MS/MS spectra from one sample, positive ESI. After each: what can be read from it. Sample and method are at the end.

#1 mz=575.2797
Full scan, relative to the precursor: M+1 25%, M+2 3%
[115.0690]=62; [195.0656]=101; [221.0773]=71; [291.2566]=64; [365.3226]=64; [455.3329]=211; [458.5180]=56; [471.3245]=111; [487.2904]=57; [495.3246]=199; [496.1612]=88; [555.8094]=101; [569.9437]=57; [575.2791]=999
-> Mass differences fit SO3 to 495.3246. Eluted at 8.0 min. Collision energy 15.

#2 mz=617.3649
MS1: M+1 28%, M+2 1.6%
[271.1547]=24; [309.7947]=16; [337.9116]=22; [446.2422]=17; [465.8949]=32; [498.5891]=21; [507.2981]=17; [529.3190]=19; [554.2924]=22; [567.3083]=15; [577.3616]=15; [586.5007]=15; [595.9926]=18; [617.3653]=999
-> Likely multiply charged ion. This ion alone may not settle the call. Estimated probability 0.90. Eluted at 8.9 min. Collision energy 15.

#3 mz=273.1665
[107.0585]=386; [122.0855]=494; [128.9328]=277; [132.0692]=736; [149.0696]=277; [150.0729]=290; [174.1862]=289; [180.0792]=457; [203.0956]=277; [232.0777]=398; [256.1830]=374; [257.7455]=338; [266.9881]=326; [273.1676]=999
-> Fragments with one fitting formula: 174.1862 C10H24NO+. The spectrum may be mixed. Eluted at 13.2 min. Collision energy 15.

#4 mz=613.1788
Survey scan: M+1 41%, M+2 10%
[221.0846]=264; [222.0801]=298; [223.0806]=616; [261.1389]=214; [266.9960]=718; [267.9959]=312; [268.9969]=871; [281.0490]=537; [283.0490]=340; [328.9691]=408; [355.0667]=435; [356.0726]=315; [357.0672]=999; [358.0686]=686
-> Tentative formulas, best first: C19H34N4NaO17+ (97% of fragment height). Eluted at 12.3 min. Collision energy 15.

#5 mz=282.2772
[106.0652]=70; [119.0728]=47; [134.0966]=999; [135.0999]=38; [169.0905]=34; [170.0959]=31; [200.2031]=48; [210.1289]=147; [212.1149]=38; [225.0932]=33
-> Tentative composition C18H36NO+. This scan alone may not settle the call. The spectrum may be mixed. Eluted at 9.8 min. Collision energy 15.

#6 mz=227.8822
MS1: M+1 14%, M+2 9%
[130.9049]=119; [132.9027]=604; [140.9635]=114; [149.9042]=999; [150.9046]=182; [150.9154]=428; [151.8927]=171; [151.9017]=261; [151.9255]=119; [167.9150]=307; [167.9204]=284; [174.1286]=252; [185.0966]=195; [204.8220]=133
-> Likely inorganic or metal-containing ion. This scan alone may not settle the call. Estimated probability 0.78. Eluted at 14.4 min. Collision energy 15.

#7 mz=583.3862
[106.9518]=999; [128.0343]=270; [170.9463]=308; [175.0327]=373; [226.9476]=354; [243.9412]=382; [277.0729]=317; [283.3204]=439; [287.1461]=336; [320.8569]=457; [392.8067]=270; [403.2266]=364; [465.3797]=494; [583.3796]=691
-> Fragments with one fitting formula: 128.0343 C5H6NO3+. The spectrum may be mixed. Eluted at 9.7 min. Collision energy 15.

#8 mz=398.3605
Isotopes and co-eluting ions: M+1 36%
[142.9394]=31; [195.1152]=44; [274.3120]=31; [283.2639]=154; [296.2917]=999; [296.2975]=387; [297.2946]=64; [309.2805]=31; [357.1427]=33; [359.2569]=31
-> Tentative composition C24H48NO3+. This scan alone may not settle the call. Some main peaks are unassigned, so the spectrum may be mixed. Eluted at 8.5 min. Collision energy 15.

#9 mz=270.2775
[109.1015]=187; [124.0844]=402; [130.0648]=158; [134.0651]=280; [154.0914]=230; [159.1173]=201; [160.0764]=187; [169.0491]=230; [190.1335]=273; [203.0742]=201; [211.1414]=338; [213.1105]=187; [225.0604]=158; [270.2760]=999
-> No confident match or formula. Eluted at 9.8 min. Collision energy 15.

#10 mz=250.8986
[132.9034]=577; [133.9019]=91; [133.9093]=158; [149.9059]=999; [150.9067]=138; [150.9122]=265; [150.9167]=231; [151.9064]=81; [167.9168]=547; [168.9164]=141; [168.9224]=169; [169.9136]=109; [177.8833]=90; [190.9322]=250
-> Likely inorganic or metal-containing ion. Estimated probability 0.80. Eluted at 13.8 min. Collision energy 15.

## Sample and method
Acquired on: Waters SYNAPT G2-S
